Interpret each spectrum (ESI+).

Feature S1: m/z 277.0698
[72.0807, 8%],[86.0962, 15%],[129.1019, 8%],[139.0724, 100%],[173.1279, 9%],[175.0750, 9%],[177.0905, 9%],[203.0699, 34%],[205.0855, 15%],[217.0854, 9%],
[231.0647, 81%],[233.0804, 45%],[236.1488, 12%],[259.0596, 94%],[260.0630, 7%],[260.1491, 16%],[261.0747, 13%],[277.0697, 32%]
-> Losses from the precursor: H2O to 259.0596, CO2 to 233.0804, CH2O2 to 231.0647, C2H2O3 to 203.0699. Low-mass fragments fit 129.1019 C6H13N2O+, 86.0962 C5H12N+, 72.0807 C4H10N+. Commonly read as 86.0962 (leucine or isoleucine immonium), though other structures fit. RT = 24 s

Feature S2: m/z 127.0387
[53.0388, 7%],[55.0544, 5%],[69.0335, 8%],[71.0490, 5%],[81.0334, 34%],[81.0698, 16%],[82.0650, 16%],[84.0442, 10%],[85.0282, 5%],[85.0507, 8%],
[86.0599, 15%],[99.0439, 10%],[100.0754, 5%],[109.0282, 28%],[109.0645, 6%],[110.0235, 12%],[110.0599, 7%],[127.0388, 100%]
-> Ion formula C6H7O3+; adduct and structure open. RT = 25 s

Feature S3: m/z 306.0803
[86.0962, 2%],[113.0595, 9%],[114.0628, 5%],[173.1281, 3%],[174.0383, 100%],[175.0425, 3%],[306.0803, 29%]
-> [M+Na]+ of C10H13N5O5; probably Guanosine, Nc1nc2c(ncn2C2OC(CO)C(O)C2O)c(=O)[nH]1 or a near isomer. Class: Purine nucleosides. (p = 0.75). RT = 25 s.
Assigned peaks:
m/z 113.0595 C6H9O2+
m/z 174.0383 C5H5N5NaO+
m/z 306.0803 C10H13N5NaO5+ (precursor)
Ranked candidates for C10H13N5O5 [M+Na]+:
Guanosine, Nc1nc2c(ncn2C2OC(CO)C(O)C2O)c(=O)[nH]1: 38%
something else: 62%

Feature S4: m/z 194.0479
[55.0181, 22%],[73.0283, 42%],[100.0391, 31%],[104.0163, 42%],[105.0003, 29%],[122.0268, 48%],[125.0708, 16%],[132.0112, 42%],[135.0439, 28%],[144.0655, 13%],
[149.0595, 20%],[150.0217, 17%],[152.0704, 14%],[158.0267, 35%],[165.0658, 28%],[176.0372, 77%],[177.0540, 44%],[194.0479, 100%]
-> Tentative composition C6H12NO4S+. (p = 0.59). RT = 25 s.
Assigned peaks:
m/z 55.0181 C3H3O+
m/z 73.0283 C3H5O2+
m/z 100.0391 C4H6NO2+
m/z 104.0163 C3H6NOS+
m/z 105.0003 C3H5O2S+
m/z 122.0268 C3H8NO2S+
m/z 132.0112 C4H6NO2S+
m/z 144.0655 C6H10NO3+
m/z 150.0217 C4H8NO3S+
m/z 158.0267 C6H8NO2S+
m/z 176.0372 C6H10NO3S+
m/z 194.0479 C6H12NO4S+ (precursor)

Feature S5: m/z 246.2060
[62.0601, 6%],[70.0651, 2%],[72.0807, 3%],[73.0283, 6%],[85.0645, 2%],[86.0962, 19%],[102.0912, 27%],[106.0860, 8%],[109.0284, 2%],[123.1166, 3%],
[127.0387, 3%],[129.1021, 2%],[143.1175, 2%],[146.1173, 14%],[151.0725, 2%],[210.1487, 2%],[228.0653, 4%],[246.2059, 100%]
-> Tentative composition C13H28NO3+. (p = 0.81). RT = 26 s.
Assigned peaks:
m/z 62.0601 C2H8NO+
m/z 70.0651 C4H8N+
m/z 72.0807 C4H10N+
m/z 73.0283 C3H5O2+
m/z 85.0645 C5H9O+
m/z 86.0962 C5H12N+
m/z 102.0912 C5H12NO+
m/z 106.0860 C4H12NO2+
m/z 123.1166 C9H15+
m/z 146.1173 C7H16NO2+
m/z 246.2059 C13H28NO3+ (precursor)
Ranked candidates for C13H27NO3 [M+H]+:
CC1(C)CC(O)CC(C)(C)N1CCOCCO (in silico): 7%
CC(C)(O)CON1C(C)(C)CC(O)CC1(C)C: 4%
something else: 89%

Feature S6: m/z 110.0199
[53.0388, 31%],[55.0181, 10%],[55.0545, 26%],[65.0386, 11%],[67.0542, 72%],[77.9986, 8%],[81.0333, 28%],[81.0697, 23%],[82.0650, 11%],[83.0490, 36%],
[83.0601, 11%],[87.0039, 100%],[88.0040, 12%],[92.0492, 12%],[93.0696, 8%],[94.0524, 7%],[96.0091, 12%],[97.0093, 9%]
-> Low-mass fragments fit 65.0386 C5H5+, 55.0181 C3H3O+. RT = 27 s

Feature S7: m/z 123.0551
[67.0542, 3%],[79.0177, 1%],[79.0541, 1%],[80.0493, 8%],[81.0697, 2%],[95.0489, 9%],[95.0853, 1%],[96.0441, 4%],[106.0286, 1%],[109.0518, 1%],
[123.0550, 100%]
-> Ion formula C6H7N2O+; adduct and structure open. Class: Pyridines and derivatives. (p = 1.00). RT = 27 s.
Assigned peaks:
m/z 67.0542 C5H7+
m/z 79.0177 C5H3O+
m/z 80.0493 C5H6N+
m/z 96.0441 C5H6NO+
m/z 106.0286 C6H4NO+
m/z 123.0550 C6H7N2O+ (precursor)

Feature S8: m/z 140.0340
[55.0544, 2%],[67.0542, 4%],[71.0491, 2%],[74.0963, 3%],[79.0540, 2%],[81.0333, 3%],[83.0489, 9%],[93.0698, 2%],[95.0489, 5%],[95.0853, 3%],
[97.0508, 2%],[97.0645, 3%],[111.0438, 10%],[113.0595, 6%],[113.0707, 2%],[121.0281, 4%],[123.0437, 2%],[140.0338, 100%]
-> Tentative composition C6H6NO3+. This scan alone may not settle the call. RT = 27 s

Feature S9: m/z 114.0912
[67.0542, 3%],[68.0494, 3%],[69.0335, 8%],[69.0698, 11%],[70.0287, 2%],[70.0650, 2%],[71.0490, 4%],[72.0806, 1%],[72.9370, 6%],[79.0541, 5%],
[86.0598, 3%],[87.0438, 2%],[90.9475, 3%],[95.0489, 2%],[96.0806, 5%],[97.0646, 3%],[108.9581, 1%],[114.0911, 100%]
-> [M+H]+ of C6H11NO, probably Caprolactam, OC1=NCCCCC1. (p = 0.71). RT = 28 s.
Assigned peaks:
m/z 67.0542 C5H7+
m/z 68.0494 C4H6N+
m/z 69.0335 C4H5O+
m/z 69.0698 C5H9+
m/z 70.0287 C3H4NO+
m/z 70.0650 C4H8N+
m/z 71.0490 C4H7O+
m/z 72.0806 C4H10N+
m/z 79.0541 C6H7+
m/z 86.0598 C4H8NO+
m/z 96.0806 C6H10N+
m/z 97.0646 C6H9O+
m/z 114.0911 C6H12NO+ (precursor)
Ranked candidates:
Caprolactam, OC1=NCCCCC1 as [M+H]+: 71%
Aminocaproic acid, NCCCCCC(=O)O as [M+H-H2O]+: 8%
something else: 21%

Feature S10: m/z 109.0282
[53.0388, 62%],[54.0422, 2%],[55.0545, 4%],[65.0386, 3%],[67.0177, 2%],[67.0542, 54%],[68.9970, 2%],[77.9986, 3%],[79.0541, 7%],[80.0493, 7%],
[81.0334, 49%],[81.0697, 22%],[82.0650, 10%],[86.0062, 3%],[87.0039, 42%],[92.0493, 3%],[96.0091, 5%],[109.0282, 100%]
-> Tentatively 5-Hydroxymethyl-2-furancarboxaldehyde, O=Cc1ccc(CO)o1 or a related isomer (C6H6O3, [M+H-H2O]+). RT = 28 s

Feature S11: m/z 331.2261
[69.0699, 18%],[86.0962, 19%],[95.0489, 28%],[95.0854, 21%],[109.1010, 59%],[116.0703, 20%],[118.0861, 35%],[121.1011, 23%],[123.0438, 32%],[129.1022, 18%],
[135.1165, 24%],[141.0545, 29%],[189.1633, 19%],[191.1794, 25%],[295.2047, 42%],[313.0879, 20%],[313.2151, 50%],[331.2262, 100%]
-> Losses from the precursor: H2O to 313.2151, 2 H2O to 295.2047. Low-mass fragments fit 141.0545 C7H9O3+, 135.1165 C10H15+, 129.1022 C6H13N2O+, 123.0438 C7H7O2+, 121.1011 C9H13+, 118.0861 C5H12NO2+, 116.0703 C5H10NO2+, 109.1010 C8H13+, 95.0854 C7H11+, 95.0489 C6H7O+, 86.0962 C5H12N+, 69.0699 C5H9+. Commonly read as 86.0962 (leucine or isoleucine immonium), though other structures fit. RT = 29 s

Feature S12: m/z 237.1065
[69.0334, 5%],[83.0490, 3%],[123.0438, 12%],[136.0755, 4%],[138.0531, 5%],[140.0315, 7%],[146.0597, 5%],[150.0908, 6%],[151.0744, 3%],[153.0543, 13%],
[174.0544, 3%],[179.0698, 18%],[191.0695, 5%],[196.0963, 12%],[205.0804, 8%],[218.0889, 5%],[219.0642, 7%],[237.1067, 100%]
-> Ion formula C7H14N6NaO2+; adduct and structure open. This ion alone may not settle the call. RT = 29 s

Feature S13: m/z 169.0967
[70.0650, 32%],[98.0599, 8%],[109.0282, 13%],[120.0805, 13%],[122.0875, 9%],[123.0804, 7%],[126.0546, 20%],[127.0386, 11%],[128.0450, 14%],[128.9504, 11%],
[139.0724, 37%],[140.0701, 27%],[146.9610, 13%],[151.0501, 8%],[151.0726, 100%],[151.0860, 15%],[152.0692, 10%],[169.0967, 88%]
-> Tentative composition C8H13N2O2+. RT = 29 s

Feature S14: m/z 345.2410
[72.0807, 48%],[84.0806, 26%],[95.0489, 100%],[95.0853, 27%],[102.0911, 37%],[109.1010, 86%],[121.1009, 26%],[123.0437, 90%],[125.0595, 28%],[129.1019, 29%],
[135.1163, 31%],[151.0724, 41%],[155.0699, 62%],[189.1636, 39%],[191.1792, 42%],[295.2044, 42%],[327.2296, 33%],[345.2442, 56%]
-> Losses from the precursor: H2O to 327.2296. Low-mass fragments fit 155.0699 C8H11O3+, 135.1163 C10H15+, 129.1019 C6H13N2O+, 125.0595 C7H9O2+, 123.0437 C7H7O2+, 121.1009 C9H13+, 109.1010 C8H13+, 102.0911 C5H12NO+, 95.0853 C7H11+, 95.0489 C6H7O+, 84.0806 C5H10N+, 72.0807 C4H10N+. Commonly read as 84.0806 (lysine or pipecolate immonium), though other structures fit. RT = 29 s

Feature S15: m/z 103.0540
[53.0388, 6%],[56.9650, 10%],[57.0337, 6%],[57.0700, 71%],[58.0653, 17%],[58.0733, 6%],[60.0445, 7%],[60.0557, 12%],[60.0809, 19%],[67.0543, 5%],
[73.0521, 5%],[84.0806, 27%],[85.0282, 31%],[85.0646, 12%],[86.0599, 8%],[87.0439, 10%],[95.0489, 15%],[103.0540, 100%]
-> Low-mass fragments fit 53.0388 C4H5+. RT = 30 s

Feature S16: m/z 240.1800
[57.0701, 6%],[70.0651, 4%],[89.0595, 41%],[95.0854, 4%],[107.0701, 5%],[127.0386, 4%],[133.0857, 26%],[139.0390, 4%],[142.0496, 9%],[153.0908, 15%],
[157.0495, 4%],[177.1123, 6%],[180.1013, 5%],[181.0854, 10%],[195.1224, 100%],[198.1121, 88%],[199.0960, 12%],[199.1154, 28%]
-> Ion C10H26NO5+, likely [M+NH4]+ of C10H22O5; structure open. Much of the strong signal is not assigned to this ion. RT = 31 s

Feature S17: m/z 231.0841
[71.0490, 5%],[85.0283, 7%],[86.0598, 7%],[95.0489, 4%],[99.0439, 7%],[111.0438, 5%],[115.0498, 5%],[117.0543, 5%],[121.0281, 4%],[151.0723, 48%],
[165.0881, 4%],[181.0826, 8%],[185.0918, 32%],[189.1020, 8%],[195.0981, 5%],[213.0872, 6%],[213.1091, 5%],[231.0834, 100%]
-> Low-mass fragments fit 117.0543 C5H9O3+, 115.0498 C4H7N2O2+, 111.0438 C6H7O2+, 95.0489 C6H7O+, 86.0598 C4H8NO+, 71.0490 C4H7O+. RT = 31 s

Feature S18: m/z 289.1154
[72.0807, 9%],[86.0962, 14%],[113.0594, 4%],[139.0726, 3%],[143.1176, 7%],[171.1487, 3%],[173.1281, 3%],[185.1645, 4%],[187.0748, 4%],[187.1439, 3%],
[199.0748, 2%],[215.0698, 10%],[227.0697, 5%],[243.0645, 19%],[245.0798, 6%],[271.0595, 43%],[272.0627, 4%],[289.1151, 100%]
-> Tentative composition C13H18N2NaO4+. This ion alone may not settle the call. RT = 31 s

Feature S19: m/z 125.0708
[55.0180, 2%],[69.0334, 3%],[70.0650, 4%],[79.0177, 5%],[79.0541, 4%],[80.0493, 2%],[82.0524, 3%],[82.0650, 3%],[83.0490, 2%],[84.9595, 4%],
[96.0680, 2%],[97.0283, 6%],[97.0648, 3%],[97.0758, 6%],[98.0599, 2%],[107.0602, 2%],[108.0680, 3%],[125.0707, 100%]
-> Ion C6H9N2O+, likely [M+H]+ of C6H8N2O; structure open. (p = 0.81). RT = 32 s.
Assigned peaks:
m/z 55.0180 C3H3O+
m/z 69.0334 C4H5O+
m/z 70.0650 C4H8N+
m/z 79.0177 C5H3O+
m/z 80.0493 C5H6N+
m/z 82.0650 C5H8N+
m/z 83.0490 C5H7O+
m/z 97.0758 C5H9N2+
m/z 98.0599 C5H8NO+
m/z 107.0602 C6H7N2+
m/z 108.0680 C6H8N2+•
m/z 125.0707 C6H9N2O+ (precursor)

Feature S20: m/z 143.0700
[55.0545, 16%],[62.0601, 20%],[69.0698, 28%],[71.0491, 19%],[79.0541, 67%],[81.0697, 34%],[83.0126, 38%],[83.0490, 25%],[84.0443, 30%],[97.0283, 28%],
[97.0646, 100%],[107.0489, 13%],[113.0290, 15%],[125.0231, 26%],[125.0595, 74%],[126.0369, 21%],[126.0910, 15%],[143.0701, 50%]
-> Losses from the precursor: H2O to 125.0595, CH2O2 to 97.0646, C2H6O to 97.0283, CH2O2 + H2O to 79.0541. Low-mass fragments fit 125.0595 C7H9O2+, 97.0646 C6H9O+, 97.0283 C5H5O2+, 84.0443 C4H6NO+, 83.0490 C5H7O+, 83.0126 C4H3O2+, 81.0697 C6H9+, 79.0541 C6H7+, 71.0491 C4H7O+, 69.0698 C5H9+, 62.0601 C2H8NO+, 55.0545 C4H7+. Commonly read as 84.0443 (glutamate or glutamine fragment), though other structures fit. RT = 33 s

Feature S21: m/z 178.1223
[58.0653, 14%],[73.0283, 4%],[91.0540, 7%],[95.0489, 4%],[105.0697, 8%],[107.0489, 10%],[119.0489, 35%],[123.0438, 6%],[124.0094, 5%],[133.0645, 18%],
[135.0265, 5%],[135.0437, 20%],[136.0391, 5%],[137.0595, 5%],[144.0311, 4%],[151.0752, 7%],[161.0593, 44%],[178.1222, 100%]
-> Ion formula C11H16NO+; adduct and structure open. RT = 33 s

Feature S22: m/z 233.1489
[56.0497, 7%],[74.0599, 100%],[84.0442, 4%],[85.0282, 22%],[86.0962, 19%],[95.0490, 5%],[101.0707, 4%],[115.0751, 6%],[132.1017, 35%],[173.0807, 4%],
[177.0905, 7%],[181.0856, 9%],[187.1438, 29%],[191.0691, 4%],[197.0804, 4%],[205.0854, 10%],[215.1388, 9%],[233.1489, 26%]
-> Ion C10H21N2O4+, likely [M+H]+ of C10H20N2O4; structure open. Class: Carboxylic acids and derivatives. (p = 0.94). RT = 33 s.
Assigned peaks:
m/z 56.0497 C3H6N+
m/z 74.0599 C3H8NO+
m/z 85.0282 C4H5O2+
m/z 86.0962 C5H12N+
m/z 95.0490 C6H7O+
m/z 101.0707 C4H9N2O+
m/z 115.0751 C6H11O2+
m/z 132.1017 C6H14NO2+
m/z 187.1438 C9H19N2O2+
m/z 215.1388 C10H19N2O3+
m/z 233.1489 C10H21N2O4+ (precursor)
Ranked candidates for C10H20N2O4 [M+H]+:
Threonylleucine, CC(C)CC(NC(=O)C(N)C(C)O)C(=O)O: 30%
Thr-Ile, CCC(C)C(NC(=O)C(N)C(C)O)C(=O)O: 10%
something else: 60%

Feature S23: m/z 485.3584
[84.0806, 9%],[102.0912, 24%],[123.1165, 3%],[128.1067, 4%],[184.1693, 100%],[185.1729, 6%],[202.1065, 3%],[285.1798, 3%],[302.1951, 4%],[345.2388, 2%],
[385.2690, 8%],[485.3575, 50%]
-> Tentative composition C26H49N2O6+. (p = 0.50). RT = 33 s.
Assigned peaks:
m/z 84.0806 C5H10N+
m/z 102.0912 C5H12NO+
m/z 128.1067 C7H14NO+
m/z 184.1693 C11H22NO+
m/z 385.2690 C20H37N2O5+
m/z 485.3575 C26H49N2O6+ (precursor)
Ranked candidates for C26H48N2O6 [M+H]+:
CC1(C)CC(O)CC(C)(C)N1CCOC(=O)CCC(=O)OCCN1C(C)(C)CC(O)CC1(C)C (in silico): 16%
something else: 84%

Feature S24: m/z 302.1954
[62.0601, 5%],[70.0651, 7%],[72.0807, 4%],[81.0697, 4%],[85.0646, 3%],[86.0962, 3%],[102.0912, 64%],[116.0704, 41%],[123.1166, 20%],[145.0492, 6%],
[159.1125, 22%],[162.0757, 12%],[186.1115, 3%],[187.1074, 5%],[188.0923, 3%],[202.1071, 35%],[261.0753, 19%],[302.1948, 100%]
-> Tentatively CC1(C)CC(O)CC(C)(C)N1CCOC(=O)CCC(=O)O or a related isomer (C15H27NO5, [M+H]+). (p = 0.51). RT = 33 s.
Assigned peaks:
m/z 62.0601 C2H8NO+
m/z 70.0651 C4H8N+
m/z 72.0807 C4H10N+
m/z 81.0697 C6H9+
m/z 85.0646 C5H9O+
m/z 86.0962 C5H12N+
m/z 102.0912 C5H12NO+
m/z 116.0704 C5H10NO2+
m/z 123.1166 C9H15+
m/z 145.0492 C6H9O4+
m/z 162.0757 C6H12NO4+
m/z 186.1115 C9H16NO3+
m/z 202.1071 C9H16NO4+
m/z 302.1948 C15H28NO5+ (precursor)
Ranked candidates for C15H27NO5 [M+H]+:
CC1(C)CC(O)CC(C)(C)N1CCOC(=O)CCC(=O)O: 35%
CC1(C)CC(OC(=O)CCC(=O)O)CC(C)(C)N1CCO: 5%
CC1(C)CC(O)CC(C)(C)N1CCOC(=O)CCOC=O: 3%
something else: 57%

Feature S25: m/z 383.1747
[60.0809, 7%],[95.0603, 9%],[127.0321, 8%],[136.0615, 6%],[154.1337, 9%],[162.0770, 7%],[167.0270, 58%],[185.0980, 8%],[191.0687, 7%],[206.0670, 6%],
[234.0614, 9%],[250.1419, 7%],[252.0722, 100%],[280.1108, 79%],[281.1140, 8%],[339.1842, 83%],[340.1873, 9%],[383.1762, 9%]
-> Losses from the precursor: CO2 to 339.1842. Low-mass fragments fit 162.0770 C7H8N5+, 154.1337 C8H16N3+, 136.0615 C5H6N5+, 95.0603 C5H7N2+, 60.0809 C3H10N+. RT = 34 s

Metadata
Instrument: Q Exactive
This injection: run type: pooled QC; method: C18 reverse phase, positive ESI, Q Exactive
Project: Chemical and Genetic Fungal Diversity
Keywords: LCMS, ALTERNARIA
